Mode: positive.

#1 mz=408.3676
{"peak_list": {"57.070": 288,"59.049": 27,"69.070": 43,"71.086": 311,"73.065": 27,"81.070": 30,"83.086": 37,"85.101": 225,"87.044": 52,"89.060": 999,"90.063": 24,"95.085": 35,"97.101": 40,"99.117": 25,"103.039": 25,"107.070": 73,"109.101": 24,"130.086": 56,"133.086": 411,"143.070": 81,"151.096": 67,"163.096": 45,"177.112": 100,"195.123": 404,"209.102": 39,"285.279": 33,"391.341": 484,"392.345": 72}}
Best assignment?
[M+NH4]+ of C22H46O5; a weak lead is 2-[2-[2-(2-tetradecoxyethoxy)ethoxy]ethoxy]ethanol, CCCCCCCCCCCCCCOCCOCCOCCOCCO or something close to it. Class: Organooxygen compounds. RT = 455 s.
Candidates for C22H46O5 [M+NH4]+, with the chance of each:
- 2-[2-[2-(2-tetradecoxyethoxy)ethoxy]ethoxy]ethanol, CCCCCCCCCCCCCCOCCOCCOCCOCCO, p=67%
- not listed, p=33%
Annotated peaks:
- 57.070 C4H9+
- 69.070 C5H9+
- 71.086 C5H11+
- 85.101 C6H13+
- 87.044 C4H7O2+
- 107.070 C4H11O3+
- 143.070 C7H11O3+
- 151.096 C6H15O4+
- 163.096 C7H15O4+
- 195.123 C8H19O5+
- 391.341 C22H47O5+ loss of NH3

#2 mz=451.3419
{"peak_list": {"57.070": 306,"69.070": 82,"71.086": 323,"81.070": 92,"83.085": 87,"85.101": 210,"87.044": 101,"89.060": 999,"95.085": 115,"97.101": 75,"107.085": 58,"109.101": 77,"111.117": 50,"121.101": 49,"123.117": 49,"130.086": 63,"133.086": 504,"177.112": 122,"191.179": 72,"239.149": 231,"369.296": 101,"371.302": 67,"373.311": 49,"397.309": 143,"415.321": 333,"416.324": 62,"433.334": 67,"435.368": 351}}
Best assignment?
Likely formula C27H46O5 ([M+H]+, ion C27H47O5+). RT = 457 s.
Annotated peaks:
- 57.070 C4H9+
- 69.070 C5H9+
- 71.086 C5H11+
- 81.070 C6H9+
- 83.085 C6H11+
- 85.101 C6H13+
- 87.044 C4H7O2+
- 95.085 C7H11+
- 97.101 C7H13+
- 107.085 C8H11+
- 109.101 C8H13+
- 111.117 C8H15+
- 121.101 C9H13+
- 123.117 C9H15+
- 191.179 C14H23+
- 397.309 C27H41O2+ loss of 3 H2O
- 415.321 C27H43O3+ loss of 2 H2O

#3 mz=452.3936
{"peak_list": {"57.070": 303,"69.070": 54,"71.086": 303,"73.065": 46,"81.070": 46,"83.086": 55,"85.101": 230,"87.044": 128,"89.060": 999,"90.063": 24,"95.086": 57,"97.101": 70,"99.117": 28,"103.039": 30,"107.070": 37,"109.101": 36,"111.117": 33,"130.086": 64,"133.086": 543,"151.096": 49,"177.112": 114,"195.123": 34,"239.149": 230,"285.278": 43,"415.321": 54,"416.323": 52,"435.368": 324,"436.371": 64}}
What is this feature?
[M+NH4]+ of C24H50O6; a weak lead is CCCCCCCCCCCCCCOCCOCCOCCOCCOCCO or something close to it. Class: Organooxygen compounds. RT = 457 s.
Candidates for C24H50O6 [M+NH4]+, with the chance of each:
- CCCCCCCCCCCCCCOCCOCCOCCOCCOCCO, p=54%
- not listed, p=46%
Annotated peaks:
- 57.070 C4H9+
- 69.070 C5H9+
- 71.086 C5H11+
- 73.065 C4H9O+
- 81.070 C6H9+
- 83.086 C6H11+
- 85.101 C6H13+
- 87.044 C4H7O2+
- 95.086 C7H11+
- 97.101 C7H13+
- 151.096 C6H15O4+
- 239.149 C10H23O6+
- 435.368 C24H51O6+ loss of NH3

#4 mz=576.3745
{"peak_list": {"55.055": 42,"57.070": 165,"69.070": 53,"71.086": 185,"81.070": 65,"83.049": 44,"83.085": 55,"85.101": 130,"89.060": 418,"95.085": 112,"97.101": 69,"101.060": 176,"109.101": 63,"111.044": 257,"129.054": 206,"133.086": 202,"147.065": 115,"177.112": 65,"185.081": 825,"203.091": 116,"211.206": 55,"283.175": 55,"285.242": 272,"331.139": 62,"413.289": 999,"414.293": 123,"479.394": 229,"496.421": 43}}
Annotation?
Ion formula probably C29H54NO10+. RT = 457 s.
Annotated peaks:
- 55.055 C4H7+
- 57.070 C4H9+
- 69.070 C5H9+
- 71.086 C5H11+
- 81.070 C6H9+
- 83.049 C5H7O+
- 83.085 C6H11+
- 85.101 C6H13+
- 89.060 C4H9O2+
- 95.085 C7H11+
- 97.101 C7H13+
- 101.060 C5H9O2+
- 109.101 C8H13+
- 111.044 C6H7O2+
- 129.054 C6H9O3+
- 133.086 C6H13O3+
- 147.065 C6H11O4+
- 177.112 C8H17O4+
- 185.081 C9H13O4+
- 203.091 C9H15O5+
- 211.206 C14H27O+
- 283.175 C12H27O7+
- 285.242 C17H33O3+
- 331.139 C15H23O8+
- 413.289 C23H41O6+ loss of C6H13NO4

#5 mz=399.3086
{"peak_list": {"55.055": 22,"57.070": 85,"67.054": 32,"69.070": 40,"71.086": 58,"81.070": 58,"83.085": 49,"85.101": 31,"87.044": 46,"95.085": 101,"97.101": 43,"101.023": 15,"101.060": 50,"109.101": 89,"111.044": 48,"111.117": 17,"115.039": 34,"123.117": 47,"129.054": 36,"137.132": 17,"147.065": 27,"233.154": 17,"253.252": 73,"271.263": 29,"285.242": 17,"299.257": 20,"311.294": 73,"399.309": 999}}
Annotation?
Ion formula probably C21H44NaO5+. A better scan would help confirm this. RT = 458 s.
Annotated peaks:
- 55.055 C4H7+
- 57.070 C4H9+
- 67.054 C5H7+
- 69.070 C5H9+
- 71.086 C5H11+
- 81.070 C6H9+
- 83.085 C6H11+
- 85.101 C6H13+
- 87.044 C4H7O2+
- 95.085 C7H11+
- 97.101 C7H13+
- 101.023 C4H5O3+
- 101.060 C5H9O2+
- 109.101 C8H13+
- 111.044 C6H7O2+
- 111.117 C8H15+
- 115.039 C5H7O3+
- 123.117 C9H15+
- 129.054 C6H9O3+
- 137.132 C10H17+
- 147.065 C6H11O4+
- 253.252 C17H33O+ loss of C4H11NaO4
- 271.263 C17H35O2+ loss of C4H9NaO3
- 285.242 C17H33O3+ loss of C4H11NaO2
- 299.257 C18H35O3+ loss of C3H9NaO2
- 311.294 C20H39O2+ loss of CH5NaO3
- 399.309 precursor

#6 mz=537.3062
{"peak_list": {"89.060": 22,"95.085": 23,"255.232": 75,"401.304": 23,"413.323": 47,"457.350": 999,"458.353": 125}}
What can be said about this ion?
[M+Na]+ of C24H50O9S; a weak lead is CCCCCCCCCCCCCCOCCOCCOCCOCCOCCOS(=O)(=O)O or something close to it. Class: Organic sulfuric acids and derivatives. RT = 458 s.
Candidates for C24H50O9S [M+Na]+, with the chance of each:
- CCCCCCCCCCCCCCOCCOCCOCCOCCOCCOS(=O)(=O)O, p=70%
- not listed, p=30%
Annotated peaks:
- 255.232 C16H31O2+
- 413.323 C22H46NaO5+ loss of C2H4O4S
- 457.350 C24H50NaO6+ loss of SO3

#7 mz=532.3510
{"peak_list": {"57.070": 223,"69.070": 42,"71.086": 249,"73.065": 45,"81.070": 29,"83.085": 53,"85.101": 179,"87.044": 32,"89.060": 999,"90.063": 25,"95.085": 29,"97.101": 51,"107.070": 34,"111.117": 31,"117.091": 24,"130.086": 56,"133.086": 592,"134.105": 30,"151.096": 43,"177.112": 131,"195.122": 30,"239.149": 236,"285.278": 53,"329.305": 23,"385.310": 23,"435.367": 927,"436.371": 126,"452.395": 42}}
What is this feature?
[M+NH4]+ of C24H50O9S; a weak lead is CCCCCCCCCCCCCCOCCOCCOCCOCCOCCOS(=O)(=O)O or something close to it. Class: Organic sulfuric acids and derivatives. RT = 458 s.
Candidates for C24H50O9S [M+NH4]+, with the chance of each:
- CCCCCCCCCCCCCCOCCOCCOCCOCCOCCOS(=O)(=O)O, p=68%
- not listed, p=32%
Annotated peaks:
- 57.070 C4H9+
- 69.070 C5H9+
- 71.086 C5H11+
- 73.065 C4H9O+
- 83.085 C6H11+
- 85.101 C6H13+
- 89.060 C4H9O2+
- 97.101 C7H13+
- 133.086 C6H13O3+
- 151.096 C6H15O4+
- 177.112 C8H17O4+
- 239.149 C10H23O6+
- 285.278 C18H37O2+
- 435.367 C24H51O6+ loss of H3NO3S

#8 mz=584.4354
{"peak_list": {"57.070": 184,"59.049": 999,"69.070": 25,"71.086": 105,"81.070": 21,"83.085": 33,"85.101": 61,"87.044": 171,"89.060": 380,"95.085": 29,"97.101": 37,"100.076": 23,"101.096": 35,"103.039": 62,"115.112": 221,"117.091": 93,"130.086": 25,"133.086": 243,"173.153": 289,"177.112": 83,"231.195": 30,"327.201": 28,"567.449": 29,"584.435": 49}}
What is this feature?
Ion formula probably C29H62NO10+. RT = 458 s.
Annotated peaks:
- 57.070 C4H9+
- 59.049 C3H7O+
- 71.086 C5H11+
- 85.101 C6H13+
- 87.044 C4H7O2+
- 89.060 C4H9O2+
- 103.039 C4H7O3+
- 115.112 C7H15O+
- 117.091 C6H13O2+
- 133.086 C6H13O3+
- 173.153 C10H21O2+
- 177.112 C8H17O4+
- 584.435 precursor

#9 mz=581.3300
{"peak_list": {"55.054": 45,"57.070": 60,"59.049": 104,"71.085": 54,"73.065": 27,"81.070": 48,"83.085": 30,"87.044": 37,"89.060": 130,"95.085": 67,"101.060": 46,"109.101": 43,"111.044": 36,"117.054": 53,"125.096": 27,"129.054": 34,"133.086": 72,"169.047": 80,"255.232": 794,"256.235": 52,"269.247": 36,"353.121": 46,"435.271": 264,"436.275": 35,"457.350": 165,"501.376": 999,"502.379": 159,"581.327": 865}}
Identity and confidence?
Composition C29H50NaO10+; not identified further. RT = 459 s

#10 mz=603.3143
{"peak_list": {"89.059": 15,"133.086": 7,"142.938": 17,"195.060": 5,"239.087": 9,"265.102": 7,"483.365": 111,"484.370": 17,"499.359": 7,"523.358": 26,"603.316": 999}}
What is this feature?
Losses from the precursor: SO3 to 523.358. Fragments with one fitting formula: 133.086 C6H13O3+. Formula: undetermined. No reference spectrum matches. RT = 459 s

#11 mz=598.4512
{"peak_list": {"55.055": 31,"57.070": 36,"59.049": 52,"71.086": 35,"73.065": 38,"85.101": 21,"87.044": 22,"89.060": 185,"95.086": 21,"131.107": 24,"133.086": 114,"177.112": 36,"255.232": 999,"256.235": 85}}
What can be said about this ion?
Likely CCCCCCCCCCCCCC(=O)OCCOCCOCCOCCOCCOCCOCCOCCO or a close isomer (C30H60O10, [M+NH4]+). Class: Fatty Acyls. RT = 460 s.
Candidates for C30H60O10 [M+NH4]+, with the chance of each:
- CCCCCCCCCCCCCC(=O)OCCOCCOCCOCCOCCOCCOCCOCCO, p=73%
- not listed, p=27%
Annotated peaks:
- 59.049 C3H7O+
- 89.060 C4H9O2+
- 133.086 C6H13O3+
- 255.232 C16H31O2+

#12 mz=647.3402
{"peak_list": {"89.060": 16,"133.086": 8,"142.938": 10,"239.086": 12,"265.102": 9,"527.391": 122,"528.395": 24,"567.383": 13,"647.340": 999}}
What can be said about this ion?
Losses from the precursor: SO3 to 567.383. Fragments with one fitting formula: 133.086 C6H13O3+, 89.060 C4H9O2+. Formula: undetermined. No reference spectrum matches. RT = 460 s

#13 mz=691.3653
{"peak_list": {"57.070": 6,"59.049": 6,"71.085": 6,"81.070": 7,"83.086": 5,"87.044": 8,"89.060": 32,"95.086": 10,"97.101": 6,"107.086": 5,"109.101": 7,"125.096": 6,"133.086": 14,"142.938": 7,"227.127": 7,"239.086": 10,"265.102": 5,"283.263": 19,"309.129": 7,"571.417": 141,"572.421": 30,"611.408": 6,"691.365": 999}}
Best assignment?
Fragments with one fitting formula: 133.086 C6H13O3+, 95.086 C7H11+, 89.060 C4H9O2+, 87.044 C4H7O2+. Often a marker: 89.060 (polyethylene glycol unit); isomers are possible. Formula: undetermined. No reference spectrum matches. RT = 461 s

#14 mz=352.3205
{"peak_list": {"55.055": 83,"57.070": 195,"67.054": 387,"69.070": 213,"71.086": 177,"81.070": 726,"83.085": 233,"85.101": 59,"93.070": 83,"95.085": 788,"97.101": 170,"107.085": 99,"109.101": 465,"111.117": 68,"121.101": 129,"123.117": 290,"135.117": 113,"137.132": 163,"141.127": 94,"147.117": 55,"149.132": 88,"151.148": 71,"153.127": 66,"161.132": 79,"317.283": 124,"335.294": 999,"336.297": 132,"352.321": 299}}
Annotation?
A weak lead: FA 22:3, C22H38O2, [M+NH4]+. RT = 462 s.
Annotated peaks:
- 55.055 C4H7+
- 57.070 C4H9+
- 67.054 C5H7+
- 69.070 C5H9+
- 71.086 C5H11+
- 81.070 C6H9+
- 83.085 C6H11+
- 85.101 C6H13+
- 93.070 C7H9+
- 95.085 C7H11+
- 97.101 C7H13+
- 107.085 C8H11+
- 109.101 C8H13+
- 111.117 C8H15+
- 121.101 C9H13+
- 123.117 C9H15+
- 135.117 C10H15+
- 137.132 C10H17+
- 141.127 C9H17O+
- 147.117 C11H15+
- 149.132 C11H17+
- 151.148 C11H19+
- 153.127 C10H17O+ loss of C12H25NO
- 161.132 C12H17+ loss of C10H25NO2
- 317.283 C22H37O+ loss of H2O + NH3
- 335.294 C22H39O2+ loss of NH3
- 352.321 precursor

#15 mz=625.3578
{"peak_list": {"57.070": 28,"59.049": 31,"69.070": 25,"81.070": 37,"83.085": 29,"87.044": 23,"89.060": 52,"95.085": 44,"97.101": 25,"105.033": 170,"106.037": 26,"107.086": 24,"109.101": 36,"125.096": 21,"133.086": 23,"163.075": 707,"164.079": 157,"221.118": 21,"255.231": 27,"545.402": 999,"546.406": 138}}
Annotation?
[M+Na]+ of C28H58O11S; a weak lead is CCCCCCCCCCCCCCOCCOCCOCCOCCOCCOCCOCCOS(=O)(=O)O or something close to it. Class: Organic sulfuric acids and derivatives. A better scan would help confirm this. RT = 463 s.
Candidates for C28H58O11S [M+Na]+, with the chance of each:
- CCCCCCCCCCCCCCOCCOCCOCCOCCOCCOCCOCCOS(=O)(=O)O, p=62%
- not listed, p=38%
Annotated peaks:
- 89.060 C4H9O2+
- 95.085 C7H11+
- 105.033 C7H5O+
- 163.075 C10H11O2+
- 545.402 C28H58NaO8+ loss of SO3

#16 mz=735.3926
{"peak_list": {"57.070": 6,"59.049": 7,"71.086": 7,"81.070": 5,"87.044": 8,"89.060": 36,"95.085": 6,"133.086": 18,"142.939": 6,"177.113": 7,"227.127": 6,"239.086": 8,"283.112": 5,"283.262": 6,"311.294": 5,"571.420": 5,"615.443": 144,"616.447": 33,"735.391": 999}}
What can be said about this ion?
Fragments with one fitting formula: 133.086 C6H13O3+, 89.060 C4H9O2+, 87.044 C4H7O2+. Often a marker: 89.060 (polyethylene glycol unit); isomers are possible. Formula: undetermined. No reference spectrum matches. RT = 463 s

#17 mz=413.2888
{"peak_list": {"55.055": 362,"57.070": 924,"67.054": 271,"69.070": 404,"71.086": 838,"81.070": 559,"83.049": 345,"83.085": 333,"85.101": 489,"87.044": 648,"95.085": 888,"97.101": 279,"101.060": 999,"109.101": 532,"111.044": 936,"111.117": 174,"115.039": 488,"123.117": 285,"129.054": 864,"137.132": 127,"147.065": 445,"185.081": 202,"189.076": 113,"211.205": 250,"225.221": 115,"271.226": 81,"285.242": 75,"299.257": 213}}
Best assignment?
Tentative formulas, best first: C23H41O6+ (100% of fragment height). Top candidate: [M+H]+ of C23H40O6. Under C23H41O6+: main product ions: 299.257 C18H35O3+, 285.242 C17H33O3+, 271.226 C16H31O3+, 225.221 C15H29O+, 211.205 C14H27O+, 189.076 C8H13O5+, 185.081 C9H13O4+, 147.065 C6H11O4+, 137.132 C10H17+, 129.054 C6H9O3+, 123.117 C9H15+, 115.039 C5H7O3+, 111.117 C8H15+, 111.044 C6H7O2+, 109.101 C8H13+, 101.060 C5H9O2+, 97.101 C7H13+, 95.085 C7H11+, 87.044 C4H7O2+, 85.101 C6H13+, 83.085 C6H11+, 83.049 C5H7O+, 81.070 C6H9+, 71.086 C5H11+, 69.070 C5H9+, 67.054 C5H7+, 57.070 C4H9+, 55.055 C4H7+. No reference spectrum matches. RT = 464 s

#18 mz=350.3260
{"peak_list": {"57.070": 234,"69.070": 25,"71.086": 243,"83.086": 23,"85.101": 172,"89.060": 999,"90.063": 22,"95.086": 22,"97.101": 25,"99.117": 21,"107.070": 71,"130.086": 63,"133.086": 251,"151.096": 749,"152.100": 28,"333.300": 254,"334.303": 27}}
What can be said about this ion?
Likely 2-[2-(2-tridecoxyethoxy)ethoxy]ethanol, CCCCCCCCCCCCCOCCOCCOCCO or a close isomer (C19H40O4, [M+NH4]+). Class: Organooxygen compounds. RT = 464 s.
Candidates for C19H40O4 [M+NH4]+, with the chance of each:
- 2-[2-(2-tridecoxyethoxy)ethoxy]ethanol, CCCCCCCCCCCCCOCCOCCOCCO, p=70%
- not listed, p=30%
Annotated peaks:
- 57.070 C4H9+
- 71.086 C5H11+
- 85.101 C6H13+
- 107.070 C4H11O3+
- 151.096 C6H15O4+ loss of C13H29N
- 333.300 C19H41O4+ loss of NH3

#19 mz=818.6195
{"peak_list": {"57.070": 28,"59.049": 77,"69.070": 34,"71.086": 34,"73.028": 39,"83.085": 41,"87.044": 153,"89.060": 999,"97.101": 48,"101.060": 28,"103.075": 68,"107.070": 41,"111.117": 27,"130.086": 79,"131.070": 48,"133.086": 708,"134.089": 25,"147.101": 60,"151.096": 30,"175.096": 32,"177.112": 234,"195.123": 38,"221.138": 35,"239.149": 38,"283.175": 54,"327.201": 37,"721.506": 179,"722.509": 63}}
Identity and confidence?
Likely formula C41H84O14 ([M+NH4]+, ion C41H88NO14+). RT = 464 s.
Candidates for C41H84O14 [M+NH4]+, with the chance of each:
- CCCCCCCCCCCCCCCOCCOCCOCCOCCOCCOCCOCCOCCOCCOCCOCCOCCOCCO, p=50%
- not listed, p=50%
Annotated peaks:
- 59.049 C3H7O+
- 83.085 C6H11+
- 87.044 C4H7O2+
- 89.060 C4H9O2+
- 97.101 C7H13+
- 103.075 C5H11O2+
- 107.070 C4H11O3+
- 131.070 C6H11O3+
- 133.086 C6H13O3+
- 147.101 C7H15O3+
- 177.112 C8H17O4+
- 283.175 C12H27O7+

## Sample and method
Source given for the study: built environment
Instrument: Q Exactive
Sample metadata: material: metal surface swab; surface location: door_handle_lab; extract: 50% ethanol; setting: research building; method: C18 positive ESI Q Exactive Plus
Study: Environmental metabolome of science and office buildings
Tags: built environment
